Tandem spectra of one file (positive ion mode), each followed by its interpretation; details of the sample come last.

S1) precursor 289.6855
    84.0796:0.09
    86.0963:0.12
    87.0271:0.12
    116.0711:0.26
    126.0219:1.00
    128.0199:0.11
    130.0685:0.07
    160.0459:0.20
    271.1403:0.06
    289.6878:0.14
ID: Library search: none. No formula scored well. By mass alone: 86.0963 C5H12N+, 84.0796 C5H10N+. tR 185 s.

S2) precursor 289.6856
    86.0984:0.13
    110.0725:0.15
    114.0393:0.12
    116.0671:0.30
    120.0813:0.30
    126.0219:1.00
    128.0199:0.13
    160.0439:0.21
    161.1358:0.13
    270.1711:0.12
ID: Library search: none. No formula scored well. tR 184 s.

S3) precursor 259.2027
    86.0958:0.24 = C5H12N+
    120.0829:0.28
    121.0855:0.08
    146.1178:0.09 = C7H16NO2+
    157.0734:0.10
    160.1338:0.50 = C8H18NO2+ (C5H9NO lost)
    161.1335:0.17 = C12H17+ (CH10N2O3 lost)
    185.1647:0.24 = C10H21N2O+ (C3H6O2 lost)
    193.8274:0.08
    259.2033:1.00 = precursor
ID: Likely formula C13H26N2O3 ([M+H]+, ion C13H27N2O3+). A better scan would help confirm this. tR 186 s.

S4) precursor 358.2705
    86.0964:0.80 = C5H12N+
    106.0665:0.22 = C7H8N+
    116.0702:0.94 = C5H10NO2+
    132.1034:0.17 = C6H14NO2+
    160.0432:0.88
    199.1806:0.61 = C11H23N2O+
    227.1766:1.00 = C12H23N2O2+
    229.1528:0.16 = C11H21N2O3+
    324.1380:0.29
    356.1913:0.18
ID: Ion formula probably C18H36N3O4+. A better scan would help confirm this. tR 187 s.
Possible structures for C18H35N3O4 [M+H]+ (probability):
- Leu-leu-leu, CC(C)CC(N)C(=O)NC(CC(C)C)C(=O)NC(CC(C)C)C(=O)O 11%
- Ile-Ile-Ile, CCC(C)C(N)C(=O)NC(C(=O)NC(C(=O)O)C(C)CC)C(C)CC 9%
- Leu-Ile-Ile, CCC(C)C(NC(=O)C(NC(=O)C(N)CC(C)C)C(C)CC)C(=O)O 6%
- Leu-Leu-Ile, CCC(C)C(NC(=O)C(CC(C)C)NC(=O)C(N)CC(C)C)C(=O)O 4%
- Ile-Ile-Leu, CCC(C)C(N)C(=O)NC(C(=O)NC(CC(C)C)C(=O)O)C(C)CC 3%
- none of these 67%

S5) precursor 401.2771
    86.0965:0.91 = C5H12N+
    116.0707:0.60 = C5H10NO2+
    120.0806:0.60 = C8H10N+
    136.0772:0.20 = C8H10NO+
    143.1188:0.33 = C7H15N2O+
    160.0422:1.00
    171.1124:0.27 = C8H15N2O2+
    231.1732:0.68 = C16H23O+
    284.1994:0.44
    333.0911:0.25
ID: Likely formula C19H36N4O5 ([M+H]+, ion C19H37N4O5+). A better scan would help confirm this. tR 186 s.

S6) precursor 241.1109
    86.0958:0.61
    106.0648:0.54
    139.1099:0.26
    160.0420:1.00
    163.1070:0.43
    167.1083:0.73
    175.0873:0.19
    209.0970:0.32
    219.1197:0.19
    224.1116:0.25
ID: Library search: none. No formula scored well. By mass alone: 86.0958 C5H12N+. Possible markers: 86.0958 (leucine or isoleucine immonium). tR 184 s.

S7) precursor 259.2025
    86.0966:0.98 = C5H12N+
    110.0733:0.22
    116.0769:0.15
    146.1182:0.38 = C7H16NO2+
    147.0462:0.12
    160.1320:0.79 = C8H18NO2+ (C5H9NO lost)
    185.1616:0.20
    213.1563:0.11
    236.8058:0.12
    259.2036:1.00 = precursor
ID: Ion formula probably C13H27N2O3+. Class: Carboxylic acids and derivatives. tR 185 s.

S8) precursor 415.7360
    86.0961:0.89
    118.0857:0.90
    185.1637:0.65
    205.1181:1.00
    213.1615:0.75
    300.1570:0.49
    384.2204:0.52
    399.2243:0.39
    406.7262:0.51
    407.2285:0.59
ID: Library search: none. No formula scored well. By mass alone: 118.0857 C5H12NO2+, 86.0961 C5H12N+. Possible markers: 86.0961 (leucine or isoleucine immonium). tR 186 s.

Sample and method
Sample origin: Mus musculus
Mass spectrometer: maXis
Strain: C57Bl/6
Extract: ethanol-water (9:1)
Treatment: high-fat diet
Antibiotics: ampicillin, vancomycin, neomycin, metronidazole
Material: feces
Health: NASH, obesity, HCC,CD8KO, ABX
Method: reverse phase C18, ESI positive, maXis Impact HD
Time: 11 months
Genotype: Cd8a knockout
Title: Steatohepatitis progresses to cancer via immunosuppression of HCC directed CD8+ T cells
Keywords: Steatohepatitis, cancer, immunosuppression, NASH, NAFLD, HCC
